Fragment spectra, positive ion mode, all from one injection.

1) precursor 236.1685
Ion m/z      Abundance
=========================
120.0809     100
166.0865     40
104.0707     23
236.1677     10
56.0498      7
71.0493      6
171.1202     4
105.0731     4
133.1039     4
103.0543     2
Small ions: 104.0707 C4H10NO2+. No confident formula. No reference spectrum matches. Eluted at 303 s.

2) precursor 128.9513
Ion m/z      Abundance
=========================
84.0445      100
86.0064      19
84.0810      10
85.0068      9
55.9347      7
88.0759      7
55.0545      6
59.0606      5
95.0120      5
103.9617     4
Ion formula probably C2H3Cl2O2+. This spectrum alone may not be enough to confirm it. Some main peaks are unassigned, so the spectrum may be mixed. Eluted at 303 s.

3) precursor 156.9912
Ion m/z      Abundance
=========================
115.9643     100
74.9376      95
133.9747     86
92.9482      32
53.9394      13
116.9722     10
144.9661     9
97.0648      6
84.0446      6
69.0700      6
Likely inorganic or metal-containing ion. Estimated probability 0.80. Eluted at 305 s.

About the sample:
Sample origin: Pseudomonas aeruginosa
Instrument: Q Exactive
Sample metadata: extract: ethyl acetate then methanol; material: culture; health: cystic fibrosis clinical isolate; medium: Lysogeny Broth (LB); strain: isolate VVP11
Title: P aeruginosa specialized metabolome
Accession: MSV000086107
